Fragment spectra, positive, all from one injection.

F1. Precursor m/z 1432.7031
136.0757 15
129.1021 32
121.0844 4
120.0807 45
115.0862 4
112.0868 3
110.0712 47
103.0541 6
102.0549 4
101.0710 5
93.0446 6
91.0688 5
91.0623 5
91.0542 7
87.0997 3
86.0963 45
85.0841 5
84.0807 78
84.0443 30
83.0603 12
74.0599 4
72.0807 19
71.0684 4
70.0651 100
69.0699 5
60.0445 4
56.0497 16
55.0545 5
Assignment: By mass alone: 136.0757 C8H10NO+, 129.1021 C6H13N2O+, 120.0807 C8H10N+, 110.0712 C5H8N3+, 103.0541 C8H7+, 93.0446 C5H5N2+, 91.0542 C7H7+, 86.0963 C5H12N+, 84.0807 C5H10N+, 84.0443 C4H6NO+, 83.0603 C4H7N2+, 72.0807 C4H10N+, 70.0651 C4H8N+, 69.0699 C5H9+, 56.0497 C3H6N+, 55.0545 C4H7+. Often a marker: 136.0757 (tyrosine immonium), 120.0807 (phenylalanine immonium), 110.0712 (histidine immonium); isomers are possible. Elutes at 291 s.

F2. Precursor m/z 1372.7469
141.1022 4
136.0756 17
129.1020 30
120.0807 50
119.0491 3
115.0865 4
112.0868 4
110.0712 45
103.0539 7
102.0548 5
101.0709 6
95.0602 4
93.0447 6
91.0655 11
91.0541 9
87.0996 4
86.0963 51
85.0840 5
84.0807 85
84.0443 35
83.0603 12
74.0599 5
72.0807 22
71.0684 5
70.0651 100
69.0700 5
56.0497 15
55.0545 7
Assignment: By mass alone: 136.0756 C8H10NO+, 129.1020 C6H13N2O+, 120.0807 C8H10N+, 110.0712 C5H8N3+, 103.0539 C8H7+, 102.0548 C4H8NO2+, 101.0709 C4H9N2O+, 93.0447 C5H5N2+, 91.0541 C7H7+, 86.0963 C5H12N+, 84.0807 C5H10N+, 84.0443 C4H6NO+, 83.0603 C4H7N2+, 72.0807 C4H10N+, 70.0651 C4H8N+, 69.0700 C5H9+, 56.0497 C3H6N+, 55.0545 C4H7+. Often a marker: 136.0756 (tyrosine immonium), 120.0807 (phenylalanine immonium), 110.0712 (histidine immonium); isomers are possible. Elutes at 291 s.

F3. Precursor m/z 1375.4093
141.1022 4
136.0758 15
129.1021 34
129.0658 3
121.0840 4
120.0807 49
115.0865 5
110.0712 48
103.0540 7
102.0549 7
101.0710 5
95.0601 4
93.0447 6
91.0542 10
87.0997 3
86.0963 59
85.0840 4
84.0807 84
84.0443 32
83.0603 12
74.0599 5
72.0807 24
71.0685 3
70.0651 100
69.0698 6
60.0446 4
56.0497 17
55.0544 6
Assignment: By mass alone: 136.0758 C8H10NO+, 129.1021 C6H13N2O+, 120.0807 C8H10N+, 110.0712 C5H8N3+, 103.0540 C8H7+, 102.0549 C4H8NO2+, 101.0710 C4H9N2O+, 93.0447 C5H5N2+, 91.0542 C7H7+, 86.0963 C5H12N+, 84.0807 C5H10N+, 84.0443 C4H6NO+, 83.0603 C4H7N2+, 72.0807 C4H10N+, 70.0651 C4H8N+, 69.0698 C5H9+, 56.0497 C3H6N+, 55.0544 C4H7+. Often a marker: 136.0758 (tyrosine immonium), 120.0807 (phenylalanine immonium), 110.0712 (histidine immonium); isomers are possible. Elutes at 291 s.

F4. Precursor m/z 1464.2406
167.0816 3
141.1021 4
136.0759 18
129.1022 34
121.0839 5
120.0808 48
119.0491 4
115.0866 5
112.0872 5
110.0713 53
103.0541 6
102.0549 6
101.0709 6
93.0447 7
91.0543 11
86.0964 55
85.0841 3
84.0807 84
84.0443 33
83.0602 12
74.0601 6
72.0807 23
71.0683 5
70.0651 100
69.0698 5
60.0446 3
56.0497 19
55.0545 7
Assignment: By mass alone: 136.0759 C8H10NO+, 129.1022 C6H13N2O+, 120.0808 C8H10N+, 110.0713 C5H8N3+, 103.0541 C8H7+, 102.0549 C4H8NO2+, 101.0709 C4H9N2O+, 93.0447 C5H5N2+, 91.0543 C7H7+, 86.0964 C5H12N+, 84.0807 C5H10N+, 84.0443 C4H6NO+, 83.0602 C4H7N2+, 74.0601 C3H8NO+, 72.0807 C4H10N+, 70.0651 C4H8N+, 56.0497 C3H6N+, 55.0545 C4H7+. Often a marker: 136.0759 (tyrosine immonium), 120.0808 (phenylalanine immonium), 110.0713 (histidine immonium); isomers are possible. Elutes at 291 s.

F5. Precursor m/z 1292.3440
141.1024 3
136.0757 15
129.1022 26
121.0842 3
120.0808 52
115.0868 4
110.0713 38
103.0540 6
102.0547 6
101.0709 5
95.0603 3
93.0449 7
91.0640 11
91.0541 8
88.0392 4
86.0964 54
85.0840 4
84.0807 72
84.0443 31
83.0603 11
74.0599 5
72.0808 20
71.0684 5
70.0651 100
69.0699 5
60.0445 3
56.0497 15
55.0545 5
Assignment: By mass alone: 136.0757 C8H10NO+, 129.1022 C6H13N2O+, 120.0808 C8H10N+, 110.0713 C5H8N3+, 103.0540 C8H7+, 102.0547 C4H8NO2+, 101.0709 C4H9N2O+, 93.0449 C5H5N2+, 91.0541 C7H7+, 86.0964 C5H12N+, 84.0807 C5H10N+, 84.0443 C4H6NO+, 83.0603 C4H7N2+, 74.0599 C3H8NO+, 72.0808 C4H10N+, 70.0651 C4H8N+, 56.0497 C3H6N+, 55.0545 C4H7+. Often a marker: 120.0808 (phenylalanine immonium), 110.0713 (histidine immonium), 86.0964 (leucine or isoleucine immonium); isomers are possible. Elutes at 291 s.

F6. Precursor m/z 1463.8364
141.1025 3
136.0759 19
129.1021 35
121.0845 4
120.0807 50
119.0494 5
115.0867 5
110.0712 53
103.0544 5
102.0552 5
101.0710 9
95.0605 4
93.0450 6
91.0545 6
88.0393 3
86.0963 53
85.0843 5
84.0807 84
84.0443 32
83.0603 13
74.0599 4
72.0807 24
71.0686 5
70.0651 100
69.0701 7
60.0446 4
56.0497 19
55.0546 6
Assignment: By mass alone: 136.0759 C8H10NO+, 129.1021 C6H13N2O+, 120.0807 C8H10N+, 115.0867 C5H11N2O+, 110.0712 C5H8N3+, 103.0544 C8H7+, 102.0552 C4H8NO2+, 101.0710 C4H9N2O+, 93.0450 C5H5N2+, 91.0545 C7H7+, 86.0963 C5H12N+, 84.0807 C5H10N+, 84.0443 C4H6NO+, 83.0603 C4H7N2+, 72.0807 C4H10N+, 70.0651 C4H8N+, 69.0701 C5H9+, 56.0497 C3H6N+, 55.0546 C4H7+. Often a marker: 136.0759 (tyrosine immonium), 120.0807 (phenylalanine immonium), 110.0712 (histidine immonium); isomers are possible. Elutes at 291 s.

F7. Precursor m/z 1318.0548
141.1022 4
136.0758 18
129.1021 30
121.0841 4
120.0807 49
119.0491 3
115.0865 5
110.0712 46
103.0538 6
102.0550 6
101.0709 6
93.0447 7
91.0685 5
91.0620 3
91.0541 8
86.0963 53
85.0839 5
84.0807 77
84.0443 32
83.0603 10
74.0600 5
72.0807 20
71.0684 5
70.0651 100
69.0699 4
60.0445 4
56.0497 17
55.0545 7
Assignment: By mass alone: 136.0758 C8H10NO+, 129.1021 C6H13N2O+, 120.0807 C8H10N+, 110.0712 C5H8N3+, 103.0538 C8H7+, 102.0550 C4H8NO2+, 101.0709 C4H9N2O+, 93.0447 C5H5N2+, 91.0541 C7H7+, 86.0963 C5H12N+, 84.0807 C5H10N+, 84.0443 C4H6NO+, 83.0603 C4H7N2+, 72.0807 C4H10N+, 70.0651 C4H8N+, 56.0497 C3H6N+, 55.0545 C4H7+. Often a marker: 136.0758 (tyrosine immonium), 120.0807 (phenylalanine immonium), 110.0712 (histidine immonium); isomers are possible. Elutes at 292 s.

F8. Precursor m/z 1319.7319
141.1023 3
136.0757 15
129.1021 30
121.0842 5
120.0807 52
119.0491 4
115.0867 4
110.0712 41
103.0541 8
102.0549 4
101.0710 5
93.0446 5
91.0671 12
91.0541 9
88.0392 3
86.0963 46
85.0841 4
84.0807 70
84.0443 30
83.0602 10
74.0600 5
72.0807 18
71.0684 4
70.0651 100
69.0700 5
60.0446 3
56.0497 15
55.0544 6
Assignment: C64H99N14O16+; most likely C32H49N7O8 as [2M+H]+. No structure assigned. This ion alone may not settle the call. Confidence 0.76. Elutes at 292 s.
Peak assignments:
- 136.0757 C8H10NO+
- 129.1021 C6H13N2O+
- 120.0807 C8H10N+
- 115.0867 C5H11N2O+
- 110.0712 C5H8N3+
- 103.0541 C8H7+
- 101.0710 C4H9N2O+
- 93.0446 C5H5N2+
- 91.0541 C7H7+
- 86.0963 C5H12N+
- 84.0807 C5H10N+
- 84.0443 C4H6NO+
- 83.0602 C4H7N2+
- 74.0600 C3H8NO+
- 72.0807 C4H10N+
- 70.0651 C4H8N+
- 69.0700 C5H9+
- 56.0497 C3H6N+
- 55.0544 C4H7+

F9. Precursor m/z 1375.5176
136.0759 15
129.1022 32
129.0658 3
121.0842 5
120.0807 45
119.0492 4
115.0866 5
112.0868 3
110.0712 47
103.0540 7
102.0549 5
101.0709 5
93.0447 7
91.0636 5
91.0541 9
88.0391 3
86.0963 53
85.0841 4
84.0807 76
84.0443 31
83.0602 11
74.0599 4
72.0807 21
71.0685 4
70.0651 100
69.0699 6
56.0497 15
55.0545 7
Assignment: By mass alone: 136.0759 C8H10NO+, 129.1022 C6H13N2O+, 120.0807 C8H10N+, 115.0866 C5H11N2O+, 110.0712 C5H8N3+, 103.0540 C8H7+, 102.0549 C4H8NO2+, 93.0447 C5H5N2+, 91.0541 C7H7+, 86.0963 C5H12N+, 84.0807 C5H10N+, 84.0443 C4H6NO+, 83.0602 C4H7N2+, 72.0807 C4H10N+, 70.0651 C4H8N+, 69.0699 C5H9+, 56.0497 C3H6N+, 55.0545 C4H7+. Often a marker: 136.0759 (tyrosine immonium), 120.0807 (phenylalanine immonium), 110.0712 (histidine immonium); isomers are possible. Elutes at 292 s.

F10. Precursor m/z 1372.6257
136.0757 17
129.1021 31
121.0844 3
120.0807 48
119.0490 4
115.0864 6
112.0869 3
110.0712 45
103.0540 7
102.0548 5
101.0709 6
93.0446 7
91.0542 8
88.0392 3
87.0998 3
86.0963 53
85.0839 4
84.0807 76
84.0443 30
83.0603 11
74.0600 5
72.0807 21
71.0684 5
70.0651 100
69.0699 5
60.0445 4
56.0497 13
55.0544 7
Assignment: By mass alone: 136.0757 C8H10NO+, 129.1021 C6H13N2O+, 120.0807 C8H10N+, 115.0864 C5H11N2O+, 110.0712 C5H8N3+, 103.0540 C8H7+, 102.0548 C4H8NO2+, 101.0709 C4H9N2O+, 93.0446 C5H5N2+, 91.0542 C7H7+, 86.0963 C5H12N+, 84.0807 C5H10N+, 84.0443 C4H6NO+, 83.0603 C4H7N2+, 72.0807 C4H10N+, 70.0651 C4H8N+, 56.0497 C3H6N+, 55.0544 C4H7+. Often a marker: 136.0757 (tyrosine immonium), 120.0807 (phenylalanine immonium), 110.0712 (histidine immonium); isomers are possible. Elutes at 292 s.

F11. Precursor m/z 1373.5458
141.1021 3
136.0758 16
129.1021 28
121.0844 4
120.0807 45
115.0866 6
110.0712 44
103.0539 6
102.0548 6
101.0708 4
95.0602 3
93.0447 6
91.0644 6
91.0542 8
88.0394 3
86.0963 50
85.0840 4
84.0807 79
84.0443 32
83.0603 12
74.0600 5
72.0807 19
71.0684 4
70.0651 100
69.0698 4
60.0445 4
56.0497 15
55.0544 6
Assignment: By mass alone: 136.0758 C8H10NO+, 129.1021 C6H13N2O+, 120.0807 C8H10N+, 115.0866 C5H11N2O+, 110.0712 C5H8N3+, 103.0539 C8H7+, 102.0548 C4H8NO2+, 93.0447 C5H5N2+, 91.0542 C7H7+, 86.0963 C5H12N+, 84.0807 C5H10N+, 84.0443 C4H6NO+, 83.0603 C4H7N2+, 72.0807 C4H10N+, 70.0651 C4H8N+, 56.0497 C3H6N+, 55.0544 C4H7+. Often a marker: 136.0758 (tyrosine immonium), 120.0807 (phenylalanine immonium), 110.0712 (histidine immonium); isomers are possible. Elutes at 293 s.

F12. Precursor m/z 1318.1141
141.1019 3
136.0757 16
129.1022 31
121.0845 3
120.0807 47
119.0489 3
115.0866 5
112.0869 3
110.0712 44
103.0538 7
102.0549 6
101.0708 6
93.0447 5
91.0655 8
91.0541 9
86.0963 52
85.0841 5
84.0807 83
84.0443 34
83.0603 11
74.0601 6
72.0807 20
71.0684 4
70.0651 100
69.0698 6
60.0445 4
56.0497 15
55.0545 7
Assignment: By mass alone: 136.0757 C8H10NO+, 129.1022 C6H13N2O+, 120.0807 C8H10N+, 110.0712 C5H8N3+, 103.0538 C8H7+, 102.0549 C4H8NO2+, 101.0708 C4H9N2O+, 93.0447 C5H5N2+, 91.0541 C7H7+, 86.0963 C5H12N+, 84.0807 C5H10N+, 84.0443 C4H6NO+, 83.0603 C4H7N2+, 74.0601 C3H8NO+, 72.0807 C4H10N+, 70.0651 C4H8N+, 69.0698 C5H9+, 56.0497 C3H6N+, 55.0545 C4H7+. Often a marker: 136.0757 (tyrosine immonium), 120.0807 (phenylalanine immonium), 110.0712 (histidine immonium); isomers are possible. Elutes at 293 s.

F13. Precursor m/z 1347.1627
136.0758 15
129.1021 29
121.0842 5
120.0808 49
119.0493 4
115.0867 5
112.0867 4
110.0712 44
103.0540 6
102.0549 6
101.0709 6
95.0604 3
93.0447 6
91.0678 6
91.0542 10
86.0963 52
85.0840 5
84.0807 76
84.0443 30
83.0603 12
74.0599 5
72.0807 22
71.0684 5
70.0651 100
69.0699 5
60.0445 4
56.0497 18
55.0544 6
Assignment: By mass alone: 136.0758 C8H10NO+, 129.1021 C6H13N2O+, 120.0808 C8H10N+, 110.0712 C5H8N3+, 103.0540 C8H7+, 102.0549 C4H8NO2+, 101.0709 C4H9N2O+, 93.0447 C5H5N2+, 91.0542 C7H7+, 86.0963 C5H12N+, 84.0807 C5H10N+, 84.0443 C4H6NO+, 83.0603 C4H7N2+, 72.0807 C4H10N+, 70.0651 C4H8N+, 69.0699 C5H9+, 56.0497 C3H6N+, 55.0544 C4H7+. Often a marker: 120.0808 (phenylalanine immonium), 110.0712 (histidine immonium), 86.0963 (leucine or isoleucine immonium); isomers are possible. Elutes at 293 s.

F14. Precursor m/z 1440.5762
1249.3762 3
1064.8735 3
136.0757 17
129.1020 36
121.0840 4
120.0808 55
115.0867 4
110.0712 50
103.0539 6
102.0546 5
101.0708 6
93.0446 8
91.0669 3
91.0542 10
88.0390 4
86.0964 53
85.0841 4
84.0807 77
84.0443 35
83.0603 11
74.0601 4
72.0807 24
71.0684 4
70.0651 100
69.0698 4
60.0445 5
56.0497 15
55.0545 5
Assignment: By mass alone: 136.0757 C8H10NO+, 129.1020 C6H13N2O+, 120.0808 C8H10N+, 110.0712 C5H8N3+, 103.0539 C8H7+, 102.0546 C4H8NO2+, 101.0708 C4H9N2O+, 93.0446 C5H5N2+, 91.0542 C7H7+, 86.0964 C5H12N+, 84.0807 C5H10N+, 84.0443 C4H6NO+, 83.0603 C4H7N2+, 72.0807 C4H10N+, 70.0651 C4H8N+, 56.0497 C3H6N+. Often a marker: 136.0757 (tyrosine immonium), 120.0808 (phenylalanine immonium), 110.0712 (histidine immonium); isomers are possible. Elutes at 293 s.

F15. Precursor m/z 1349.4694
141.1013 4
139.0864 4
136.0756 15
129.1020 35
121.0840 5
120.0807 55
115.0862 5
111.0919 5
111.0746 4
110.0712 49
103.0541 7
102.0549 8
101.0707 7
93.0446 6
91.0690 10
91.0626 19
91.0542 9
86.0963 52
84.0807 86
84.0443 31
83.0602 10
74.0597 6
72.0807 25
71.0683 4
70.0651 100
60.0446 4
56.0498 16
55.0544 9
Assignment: By mass alone: 136.0756 C8H10NO+, 129.1020 C6H13N2O+, 120.0807 C8H10N+, 110.0712 C5H8N3+, 103.0541 C8H7+, 102.0549 C4H8NO2+, 101.0707 C4H9N2O+, 93.0446 C5H5N2+, 91.0542 C7H7+, 86.0963 C5H12N+, 84.0807 C5H10N+, 84.0443 C4H6NO+, 83.0602 C4H7N2+, 74.0597 C3H8NO+, 72.0807 C4H10N+, 70.0651 C4H8N+, 56.0498 C3H6N+, 55.0544 C4H7+. Often a marker: 136.0756 (tyrosine immonium), 120.0807 (phenylalanine immonium), 110.0712 (histidine immonium); isomers are possible. Elutes at 293 s.

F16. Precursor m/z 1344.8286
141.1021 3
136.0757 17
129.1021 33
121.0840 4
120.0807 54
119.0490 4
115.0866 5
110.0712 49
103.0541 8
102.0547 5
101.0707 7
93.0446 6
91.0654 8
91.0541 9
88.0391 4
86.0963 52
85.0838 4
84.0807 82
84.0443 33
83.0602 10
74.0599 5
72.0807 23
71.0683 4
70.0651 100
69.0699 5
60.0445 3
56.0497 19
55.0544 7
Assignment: By mass alone: 136.0757 C8H10NO+, 129.1021 C6H13N2O+, 120.0807 C8H10N+, 115.0866 C5H11N2O+, 110.0712 C5H8N3+, 103.0541 C8H7+, 102.0547 C4H8NO2+, 101.0707 C4H9N2O+, 93.0446 C5H5N2+, 91.0541 C7H7+, 86.0963 C5H12N+, 84.0807 C5H10N+, 84.0443 C4H6NO+, 83.0602 C4H7N2+, 72.0807 C4H10N+, 70.0651 C4H8N+, 56.0497 C3H6N+, 55.0544 C4H7+. Often a marker: 136.0757 (tyrosine immonium), 120.0807 (phenylalanine immonium), 110.0712 (histidine immonium); isomers are possible. Elutes at 293 s.

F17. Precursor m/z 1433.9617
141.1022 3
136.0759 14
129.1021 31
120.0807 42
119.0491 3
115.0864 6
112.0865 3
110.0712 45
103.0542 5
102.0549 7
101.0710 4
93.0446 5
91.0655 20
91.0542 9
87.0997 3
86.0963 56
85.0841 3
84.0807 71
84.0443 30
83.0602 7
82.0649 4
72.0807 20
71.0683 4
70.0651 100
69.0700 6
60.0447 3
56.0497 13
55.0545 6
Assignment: By mass alone: 136.0759 C8H10NO+, 129.1021 C6H13N2O+, 120.0807 C8H10N+, 115.0864 C5H11N2O+, 110.0712 C5H8N3+, 102.0549 C4H8NO2+, 93.0446 C5H5N2+, 91.0542 C7H7+, 86.0963 C5H12N+, 84.0807 C5H10N+, 84.0443 C4H6NO+, 83.0602 C4H7N2+, 72.0807 C4H10N+, 70.0651 C4H8N+, 69.0700 C5H9+, 56.0497 C3H6N+, 55.0545 C4H7+. Often a marker: 120.0807 (phenylalanine immonium), 110.0712 (histidine immonium), 86.0963 (leucine or isoleucine immonium); isomers are possible. Elutes at 293 s.

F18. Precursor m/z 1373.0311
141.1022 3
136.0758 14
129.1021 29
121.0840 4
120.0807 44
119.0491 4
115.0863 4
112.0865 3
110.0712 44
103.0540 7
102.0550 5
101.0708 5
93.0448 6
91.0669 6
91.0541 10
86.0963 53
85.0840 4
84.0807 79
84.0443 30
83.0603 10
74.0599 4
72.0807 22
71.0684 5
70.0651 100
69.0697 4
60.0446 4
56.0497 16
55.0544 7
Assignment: By mass alone: 136.0758 C8H10NO+, 129.1021 C6H13N2O+, 120.0807 C8H10N+, 110.0712 C5H8N3+, 103.0540 C8H7+, 102.0550 C4H8NO2+, 101.0708 C4H9N2O+, 93.0448 C5H5N2+, 91.0541 C7H7+, 86.0963 C5H12N+, 84.0807 C5H10N+, 84.0443 C4H6NO+, 83.0603 C4H7N2+, 72.0807 C4H10N+, 70.0651 C4H8N+, 56.0497 C3H6N+, 55.0544 C4H7+. Often a marker: 120.0807 (phenylalanine immonium), 110.0712 (histidine immonium), 86.0963 (leucine or isoleucine immonium); isomers are possible. Elutes at 293 s.

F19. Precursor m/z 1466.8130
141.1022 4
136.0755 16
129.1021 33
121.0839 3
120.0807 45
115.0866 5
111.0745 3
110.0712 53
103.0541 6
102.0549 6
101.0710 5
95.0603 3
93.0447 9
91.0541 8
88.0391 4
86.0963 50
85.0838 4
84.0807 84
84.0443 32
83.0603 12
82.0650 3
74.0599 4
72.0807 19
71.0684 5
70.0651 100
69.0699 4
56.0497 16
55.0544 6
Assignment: By mass alone: 136.0755 C8H10NO+, 129.1021 C6H13N2O+, 120.0807 C8H10N+, 110.0712 C5H8N3+, 103.0541 C8H7+, 102.0549 C4H8NO2+, 93.0447 C5H5N2+, 91.0541 C7H7+, 86.0963 C5H12N+, 84.0807 C5H10N+, 84.0443 C4H6NO+, 83.0603 C4H7N2+, 72.0807 C4H10N+, 70.0651 C4H8N+, 56.0497 C3H6N+, 55.0544 C4H7+. Often a marker: 136.0755 (tyrosine immonium), 120.0807 (phenylalanine immonium), 110.0712 (histidine immonium); isomers are possible. Elutes at 294 s.

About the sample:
Sample origin: Mus musculus
Acquired on: Q Exactive
Genotype: wild type
Material: kidney
Extract: 70% methanol
Data set: BAAT knockout mouse metabolome
